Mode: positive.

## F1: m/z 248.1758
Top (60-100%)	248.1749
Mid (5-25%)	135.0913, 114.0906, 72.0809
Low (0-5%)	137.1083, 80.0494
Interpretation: Ion formula probably C14H22N3O+. Observed at 87 s.
Peak assignments: 72.0809 C4H10N+; 80.0494 C5H6N+; 114.0906 C6H12NO+; 135.0913 C8H11N2+; 248.1749 C14H22N3O+ (precursor)
Ranked candidates for C14H21N3O [M+H]+: 3-(3-amino-5-methylanilino)-1-pyrrolidin-1-ylpropan-1-one, Cc1cc(N)cc(NCCC(=O)N2CCCC2)c1, p=10%; 3-(3-amino-4-methylanilino)-1-pyrrolidin-1-ylpropan-1-one, Cc1ccc(NCCC(=O)N2CCCC2)cc1N, p=4%; something else, p=86%

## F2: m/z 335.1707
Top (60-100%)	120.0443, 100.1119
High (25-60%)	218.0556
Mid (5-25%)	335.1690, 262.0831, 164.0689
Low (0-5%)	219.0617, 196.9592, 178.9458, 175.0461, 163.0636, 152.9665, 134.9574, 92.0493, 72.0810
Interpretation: Small ions: 100.1119 C6H14N+. Ranked ion formulas (unconfirmed): C16H23N4O4+ (81% of fragment height). Observed at 100 s.

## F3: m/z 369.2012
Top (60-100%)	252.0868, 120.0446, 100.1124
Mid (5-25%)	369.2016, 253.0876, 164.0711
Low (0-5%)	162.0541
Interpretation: Likely CCN(CC)CCOC(=O)c1ccc(NC2OCC(O)C(O)C2O)cc1 (C18H28N2O6, [M+H]+). Class: Benzene and substituted derivatives. Observed at 107 s.
Peak assignments: 100.1124 C6H14N+ (piece *CCN(CC)CC); 120.0446 C7H6NO+; 164.0711 C9H10NO2+; 252.0868 C12H14NO5+ (piece *C(=O)c1ccc(NC2OCC(O)C(O)C2O)cc1); 369.2016 C18H29N2O6+ (precursor)
Ranked candidates for C18H28N2O6 [M+H]+: CCN(CC)CCOC(=O)c1ccc(NC2OCC(O)C(O)C2O)cc1, p=72%; something else, p=28%

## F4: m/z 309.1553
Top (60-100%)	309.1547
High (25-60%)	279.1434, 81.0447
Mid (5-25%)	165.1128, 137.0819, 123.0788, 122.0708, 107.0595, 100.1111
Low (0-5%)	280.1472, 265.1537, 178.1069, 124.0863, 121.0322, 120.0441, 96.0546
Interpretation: Ion formula probably C14H21N4O4+. Observed at 105 s.
Peak assignments: 81.0447 C4H5N2+; 96.0546 C4H6N3+; 100.1111 C6H14N+; 107.0595 C6H7N2+; 120.0441 C7H6NO+; 122.0708 C6H8N3+; 123.0788 C6H9N3+•; 124.0863 C6H10N3+; 137.0819 C6H9N4+; 178.1069 C7H16NO4+; 279.1434 C13H19N4O3+ (loss of CH2O); 309.1547 C14H21N4O4+ (precursor)

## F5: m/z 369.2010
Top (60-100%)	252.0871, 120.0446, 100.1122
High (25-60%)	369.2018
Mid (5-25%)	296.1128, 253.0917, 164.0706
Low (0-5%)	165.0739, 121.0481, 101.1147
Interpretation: Likely CCN(CC)CCOC(=O)c1ccc(NC2OCC(O)C(O)C2O)cc1 (C18H28N2O6, [M+H]+). Observed at 102 s.
Peak assignments: 100.1122 C6H14N+ (piece *CCN(CC)CC); 120.0446 C7H6NO+; 164.0706 C9H10NO2+; 252.0871 C12H14NO5+ (piece *C(=O)c1ccc(NC2OCC(O)C(O)C2O)cc1); 296.1128 C14H18NO6+ (piece *CCOC(=O)c1ccc(NC2OCC(O)C(O)C2O)cc1); 369.2018 C18H29N2O6+ (precursor)
Ranked candidates for C18H28N2O6 [M+H]+: CCN(CC)CCOC(=O)c1ccc(NC2OCC(O)C(O)C2O)cc1, p=72%; something else, p=28%

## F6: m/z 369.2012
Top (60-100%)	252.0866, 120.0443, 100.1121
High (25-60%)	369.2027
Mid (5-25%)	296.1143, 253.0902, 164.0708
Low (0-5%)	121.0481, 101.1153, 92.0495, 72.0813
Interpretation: Likely CCN(CC)CCOC(=O)c1ccc(NC2OCC(O)C(O)C2O)cc1 (C18H28N2O6, [M+H]+). Observed at 108 s.
Peak assignments: 100.1121 C6H14N+ (piece *CCN(CC)CC); 120.0443 C7H6NO+; 164.0708 C9H10NO2+; 252.0866 C12H14NO5+ (piece *C(=O)c1ccc(NC2OCC(O)C(O)C2O)cc1); 369.2027 C18H29N2O6+ (precursor)
Ranked candidates for C18H28N2O6 [M+H]+: CCN(CC)CCOC(=O)c1ccc(NC2OCC(O)C(O)C2O)cc1, p=72%; something else, p=28%

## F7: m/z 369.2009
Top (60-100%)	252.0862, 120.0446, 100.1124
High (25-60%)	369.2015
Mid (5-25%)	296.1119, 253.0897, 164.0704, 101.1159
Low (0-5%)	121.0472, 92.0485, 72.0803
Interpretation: Likely CCN(CC)CCOC(=O)c1ccc(NC2OCC(O)C(O)C2O)cc1 (C18H28N2O6, [M+H]+). Observed at 99 s.
Peak assignments: 72.0803 C4H10N+ (piece *N(CC)CC); 100.1124 C6H14N+ (piece *CCN(CC)CC); 120.0446 C7H6NO+; 164.0704 C9H10NO2+; 252.0862 C12H14NO5+ (piece *C(=O)c1ccc(NC2OCC(O)C(O)C2O)cc1); 296.1119 C14H18NO6+ (piece *CCOC(=O)c1ccc(NC2OCC(O)C(O)C2O)cc1); 369.2015 C18H29N2O6+ (precursor)
Ranked candidates for C18H28N2O6 [M+H]+: CCN(CC)CCOC(=O)c1ccc(NC2OCC(O)C(O)C2O)cc1, p=72%; something else, p=28%

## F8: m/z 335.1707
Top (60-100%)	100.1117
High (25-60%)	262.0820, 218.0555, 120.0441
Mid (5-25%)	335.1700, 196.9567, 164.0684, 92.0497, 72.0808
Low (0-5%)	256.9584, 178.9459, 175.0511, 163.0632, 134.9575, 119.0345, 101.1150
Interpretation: Small ions: 100.1117 C6H14N+, 92.0497 C6H6N+, 72.0808 C4H10N+. Ranked ion formulas (unconfirmed): C16H23N4O4+ (78% of fragment height). Observed at 102 s.

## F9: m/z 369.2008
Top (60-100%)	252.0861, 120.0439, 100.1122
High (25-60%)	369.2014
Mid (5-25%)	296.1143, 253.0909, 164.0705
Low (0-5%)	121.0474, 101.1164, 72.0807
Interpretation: Likely CCN(CC)CCOC(=O)c1ccc(NC2OCC(O)C(O)C2O)cc1 (C18H28N2O6, [M+H]+). Observed at 98 s.
Peak assignments: 100.1122 C6H14N+ (piece *CCN(CC)CC); 120.0439 C7H6NO+; 164.0705 C9H10NO2+; 252.0861 C12H14NO5+ (piece *C(=O)c1ccc(NC2OCC(O)C(O)C2O)cc1); 369.2014 C18H29N2O6+ (precursor)
Ranked candidates for C18H28N2O6 [M+H]+: CCN(CC)CCOC(=O)c1ccc(NC2OCC(O)C(O)C2O)cc1, p=72%; something else, p=28%

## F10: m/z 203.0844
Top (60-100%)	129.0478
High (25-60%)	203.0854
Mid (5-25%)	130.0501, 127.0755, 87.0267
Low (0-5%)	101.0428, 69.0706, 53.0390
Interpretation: Likely formula C8H14N2O2S ([M+H]+, ion C8H15N2O2S+). Observed at 108 s.
Peak assignments: 87.0267 C4H7S+; 127.0755 C7H11O2+ (loss of CH4N2S); 129.0478 C5H9N2S+ (loss of C3H6O2); 203.0854 C8H15N2O2S+ (precursor)

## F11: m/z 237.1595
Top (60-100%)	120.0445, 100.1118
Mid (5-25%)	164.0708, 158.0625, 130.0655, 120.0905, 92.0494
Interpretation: Likely Procaine, CCN(CC)CCOC(=O)c1ccc(N)cc1 (C13H20N2O2, [M+H]+). Class: Benzene and substituted derivatives. Observed at 103 s.
Peak assignments: 92.0494 C6H6N+; 100.1118 C6H14N+; 120.0445 C7H6NO+ (piece *C(=O)c1ccc(N)cc1); 130.0655 C9H8N+; 164.0708 C9H10NO2+ (piece *CCOC(=O)c1ccc(N)cc1)
Ranked candidates for C13H20N2O2 [M+H]+: Procaine, CCN(CC)CCOC(=O)c1ccc(N)cc1, p=88%; Metabutethamine, CC(C)CNCCOC(=O)c1cccc(N)c1, p=4%; something else, p=8%

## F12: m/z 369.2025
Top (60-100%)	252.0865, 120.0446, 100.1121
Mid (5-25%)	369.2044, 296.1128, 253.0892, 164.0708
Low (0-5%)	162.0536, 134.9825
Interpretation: Likely CCN(CC)CCOC(=O)c1ccc(NC2OCC(O)C(O)C2O)cc1 (C18H28N2O6, [M+H]+). Observed at 95 s.
Peak assignments: 100.1121 C6H14N+ (piece *CCN(CC)CC); 120.0446 C7H6NO+; 162.0536 C9H8NO2+; 164.0708 C9H10NO2+; 252.0865 C12H14NO5+ (piece *C(=O)c1ccc(NC2OCC(O)C(O)C2O)cc1); 296.1128 C14H18NO6+ (piece *CCOC(=O)c1ccc(NC2OCC(O)C(O)C2O)cc1); 369.2044 C18H29N2O6+ (precursor)
Ranked candidates for C18H28N2O6 [M+H]+: CCN(CC)CCOC(=O)c1ccc(NC2OCC(O)C(O)C2O)cc1, p=72%; something else, p=28%

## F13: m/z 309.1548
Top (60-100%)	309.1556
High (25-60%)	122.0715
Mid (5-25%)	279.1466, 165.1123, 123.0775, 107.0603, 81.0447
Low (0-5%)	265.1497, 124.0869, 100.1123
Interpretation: Ion formula probably C14H21N4O4+. Observed at 108 s.
Peak assignments: 81.0447 C4H5N2+; 100.1123 C6H14N+; 107.0603 C6H7N2+; 122.0715 C6H8N3+; 124.0869 C6H10N3+; 309.1556 C14H21N4O4+ (precursor)

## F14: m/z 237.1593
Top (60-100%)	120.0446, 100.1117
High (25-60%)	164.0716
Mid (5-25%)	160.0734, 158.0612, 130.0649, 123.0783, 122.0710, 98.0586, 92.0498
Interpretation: Likely Procaine, CCN(CC)CCOC(=O)c1ccc(N)cc1 (C13H20N2O2, [M+H]+). Class: Benzene and substituted derivatives. Observed at 98 s.
Peak assignments: 92.0498 C6H6N+; 98.0586 C5H8NO+; 100.1117 C6H14N+; 120.0446 C7H6NO+ (piece *C(=O)c1ccc(N)cc1); 130.0649 C9H8N+
Ranked candidates for C13H20N2O2 [M+H]+: Procaine, CCN(CC)CCOC(=O)c1ccc(N)cc1, p=86%; Metabutethamine, CC(C)CNCCOC(=O)c1cccc(N)c1, p=4%; something else, p=10%

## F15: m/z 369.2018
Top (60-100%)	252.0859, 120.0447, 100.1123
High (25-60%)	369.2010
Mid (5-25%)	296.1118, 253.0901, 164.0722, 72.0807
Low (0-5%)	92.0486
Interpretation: Likely CCN(CC)CCOC(=O)c1ccc(NC2OCC(O)C(O)C2O)cc1 (C18H28N2O6, [M+H]+). Class: Benzene and substituted derivatives. Observed at 95 s.
Peak assignments: 72.0807 C4H10N+ (piece *N(CC)CC); 92.0486 C6H6N+; 100.1123 C6H14N+ (piece *CCN(CC)CC); 120.0447 C7H6NO+; 252.0859 C12H14NO5+ (piece *C(=O)c1ccc(NC2OCC(O)C(O)C2O)cc1); 296.1118 C14H18NO6+ (piece *CCOC(=O)c1ccc(NC2OCC(O)C(O)C2O)cc1); 369.2010 C18H29N2O6+ (precursor)
Ranked candidates for C18H28N2O6 [M+H]+: CCN(CC)CCOC(=O)c1ccc(NC2OCC(O)C(O)C2O)cc1, p=72%; something else, p=28%

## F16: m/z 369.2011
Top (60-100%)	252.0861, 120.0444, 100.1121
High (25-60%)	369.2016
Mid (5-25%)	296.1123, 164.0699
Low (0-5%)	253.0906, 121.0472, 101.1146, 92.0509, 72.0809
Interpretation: Likely CCN(CC)CCOC(=O)c1ccc(NC2OCC(O)C(O)C2O)cc1 (C18H28N2O6, [M+H]+). Observed at 101 s.
Peak assignments: 100.1121 C6H14N+ (piece *CCN(CC)CC); 120.0444 C7H6NO+; 164.0699 C9H10NO2+; 252.0861 C12H14NO5+ (piece *C(=O)c1ccc(NC2OCC(O)C(O)C2O)cc1); 296.1123 C14H18NO6+ (piece *CCOC(=O)c1ccc(NC2OCC(O)C(O)C2O)cc1); 369.2016 C18H29N2O6+ (precursor)
Ranked candidates for C18H28N2O6 [M+H]+: CCN(CC)CCOC(=O)c1ccc(NC2OCC(O)C(O)C2O)cc1, p=72%; something else, p=28%

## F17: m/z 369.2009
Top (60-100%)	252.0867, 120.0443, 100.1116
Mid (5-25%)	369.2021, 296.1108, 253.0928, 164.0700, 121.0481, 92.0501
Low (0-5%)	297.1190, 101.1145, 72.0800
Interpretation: Likely CCN(CC)CCOC(=O)c1ccc(NC2OCC(O)C(O)C2O)cc1 (C18H28N2O6, [M+H]+). Observed at 97 s.
Peak assignments: 72.0800 C4H10N+ (piece *N(CC)CC); 92.0501 C6H6N+; 100.1116 C6H14N+ (piece *CCN(CC)CC); 120.0443 C7H6NO+; 164.0700 C9H10NO2+; 252.0867 C12H14NO5+ (piece *C(=O)c1ccc(NC2OCC(O)C(O)C2O)cc1); 296.1108 C14H18NO6+ (piece *CCOC(=O)c1ccc(NC2OCC(O)C(O)C2O)cc1); 369.2021 C18H29N2O6+ (precursor)
Ranked candidates for C18H28N2O6 [M+H]+: CCN(CC)CCOC(=O)c1ccc(NC2OCC(O)C(O)C2O)cc1, p=72%; something else, p=28%

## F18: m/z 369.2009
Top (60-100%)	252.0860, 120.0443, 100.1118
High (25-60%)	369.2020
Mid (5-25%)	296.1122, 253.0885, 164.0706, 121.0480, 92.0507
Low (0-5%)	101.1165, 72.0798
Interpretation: Likely CCN(CC)CCOC(=O)c1ccc(NC2OCC(O)C(O)C2O)cc1 (C18H28N2O6, [M+H]+). Observed at 99 s.
Peak assignments: 100.1118 C6H14N+ (piece *CCN(CC)CC); 120.0443 C7H6NO+; 164.0706 C9H10NO2+; 252.0860 C12H14NO5+ (piece *C(=O)c1ccc(NC2OCC(O)C(O)C2O)cc1); 296.1122 C14H18NO6+ (piece *CCOC(=O)c1ccc(NC2OCC(O)C(O)C2O)cc1); 369.2020 C18H29N2O6+ (precursor)
Ranked candidates for C18H28N2O6 [M+H]+: CCN(CC)CCOC(=O)c1ccc(NC2OCC(O)C(O)C2O)cc1, p=72%; something else, p=28%

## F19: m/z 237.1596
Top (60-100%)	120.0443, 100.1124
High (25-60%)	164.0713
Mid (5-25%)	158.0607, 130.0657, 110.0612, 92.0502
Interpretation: Likely Procaine, CCN(CC)CCOC(=O)c1ccc(N)cc1 (C13H20N2O2, [M+H]+). Class: Benzene and substituted derivatives. Observed at 104 s.
Peak assignments: 92.0502 C6H6N+; 100.1124 C6H14N+; 120.0443 C7H6NO+ (piece *C(=O)c1ccc(N)cc1); 130.0657 C9H8N+; 164.0713 C9H10NO2+ (piece *CCOC(=O)c1ccc(N)cc1)
Ranked candidates for C13H20N2O2 [M+H]+: Procaine, CCN(CC)CCOC(=O)c1ccc(N)cc1, p=88%; Metabutethamine, CC(C)CNCCOC(=O)c1cccc(N)c1, p=4%; something else, p=8%

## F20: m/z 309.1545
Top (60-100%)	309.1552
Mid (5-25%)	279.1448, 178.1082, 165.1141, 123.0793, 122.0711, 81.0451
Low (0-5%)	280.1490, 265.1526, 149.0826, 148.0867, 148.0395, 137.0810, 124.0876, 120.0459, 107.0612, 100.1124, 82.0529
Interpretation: Ion formula probably C14H21N4O4+. Observed at 105 s.
Peak assignments: 81.0451 C4H5N2+; 100.1124 C6H14N+; 107.0612 C6H7N2+; 122.0711 C6H8N3+; 123.0793 C8H11O+; 148.0395 C8H6NO2+; 148.0867 C8H10N3+; 149.0826 C7H9N4+; 178.1082 C7H16NO4+; 279.1448 C13H19N4O3+ (loss of CH2O); 309.1552 C14H21N4O4+ (precursor)

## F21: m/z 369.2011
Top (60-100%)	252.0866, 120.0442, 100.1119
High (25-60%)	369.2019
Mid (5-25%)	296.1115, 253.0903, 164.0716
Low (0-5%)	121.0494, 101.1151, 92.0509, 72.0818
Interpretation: Likely CCN(CC)CCOC(=O)c1ccc(NC2OCC(O)C(O)C2O)cc1 (C18H28N2O6, [M+H]+). Class: Benzene and substituted derivatives. Observed at 102 s.
Peak assignments: 100.1119 C6H14N+ (piece *CCN(CC)CC); 120.0442 C7H6NO+; 252.0866 C12H14NO5+ (piece *C(=O)c1ccc(NC2OCC(O)C(O)C2O)cc1); 296.1115 C14H18NO6+ (piece *CCOC(=O)c1ccc(NC2OCC(O)C(O)C2O)cc1); 369.2019 C18H29N2O6+ (precursor)
Ranked candidates for C18H28N2O6 [M+H]+: CCN(CC)CCOC(=O)c1ccc(NC2OCC(O)C(O)C2O)cc1, p=72%; something else, p=28%

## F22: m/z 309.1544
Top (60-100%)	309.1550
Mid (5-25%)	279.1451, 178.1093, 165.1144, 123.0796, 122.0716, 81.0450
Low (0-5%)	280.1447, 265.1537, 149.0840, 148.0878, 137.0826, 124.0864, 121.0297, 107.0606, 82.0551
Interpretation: Ion formula probably C14H21N4O4+. Observed at 107 s.
Peak assignments: 81.0450 C4H5N2+; 107.0606 C6H7N2+; 122.0716 C6H8N3+; 123.0796 C8H11O+; 124.0864 C6H10N3+; 137.0826 C6H9N4+; 149.0840 C9H11NO+•; 165.1144 C10H15NO+•; 178.1093 C10H14N2O+•; 279.1451 C13H19N4O3+ (loss of CH2O); 309.1550 C14H21N4O4+ (precursor)

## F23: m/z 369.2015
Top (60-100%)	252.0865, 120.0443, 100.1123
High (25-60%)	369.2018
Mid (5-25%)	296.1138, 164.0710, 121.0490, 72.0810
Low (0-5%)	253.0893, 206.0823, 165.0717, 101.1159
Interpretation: Likely CCN(CC)CCOC(=O)c1ccc(NC2OCC(O)C(O)C2O)cc1 (C18H28N2O6, [M+H]+). Observed at 104 s.
Peak assignments: 72.0810 C4H10N+ (piece *N(CC)CC); 100.1123 C6H14N+ (piece *CCN(CC)CC); 120.0443 C7H6NO+; 164.0710 C9H10NO2+; 252.0865 C12H14NO5+ (piece *C(=O)c1ccc(NC2OCC(O)C(O)C2O)cc1); 296.1138 C14H18NO6+ (piece *CCOC(=O)c1ccc(NC2OCC(O)C(O)C2O)cc1); 369.2018 C18H29N2O6+ (precursor)
Ranked candidates for C18H28N2O6 [M+H]+: CCN(CC)CCOC(=O)c1ccc(NC2OCC(O)C(O)C2O)cc1, p=72%; something else, p=28%

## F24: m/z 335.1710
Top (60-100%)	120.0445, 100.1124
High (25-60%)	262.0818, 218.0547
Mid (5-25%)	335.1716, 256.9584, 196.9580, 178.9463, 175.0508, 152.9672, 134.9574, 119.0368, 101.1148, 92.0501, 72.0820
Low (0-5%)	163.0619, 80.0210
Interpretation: Small ions: 100.1124 C6H14N+, 92.0501 C6H6N+. Ranked ion formulas (unconfirmed): C16H23N4O4+ (70% of fragment height). Observed at 103 s.

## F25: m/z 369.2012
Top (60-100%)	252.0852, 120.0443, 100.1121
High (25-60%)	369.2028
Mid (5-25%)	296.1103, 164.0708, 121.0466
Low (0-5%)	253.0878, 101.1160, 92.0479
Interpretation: Likely CCN(CC)CCOC(=O)c1ccc(NC2OCC(O)C(O)C2O)cc1 (C18H28N2O6, [M+H]+). Observed at 106 s.
Peak assignments: 100.1121 C6H14N+ (piece *CCN(CC)CC); 120.0443 C7H6NO+; 164.0708 C9H10NO2+; 252.0852 C12H14NO5+ (piece *C(=O)c1ccc(NC2OCC(O)C(O)C2O)cc1); 296.1103 C14H18NO6+ (piece *CCOC(=O)c1ccc(NC2OCC(O)C(O)C2O)cc1); 369.2028 C18H29N2O6+ (precursor)
Ranked candidates for C18H28N2O6 [M+H]+: CCN(CC)CCOC(=O)c1ccc(NC2OCC(O)C(O)C2O)cc1, p=72%; something else, p=28%

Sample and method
Organism or sample type: Streptomyces sp. BRA-346
Mass spectrometer: ESI-qQTOF Impact II
Medium: A1 medium
Dose: 100 uM
Treatment: procaine
Study: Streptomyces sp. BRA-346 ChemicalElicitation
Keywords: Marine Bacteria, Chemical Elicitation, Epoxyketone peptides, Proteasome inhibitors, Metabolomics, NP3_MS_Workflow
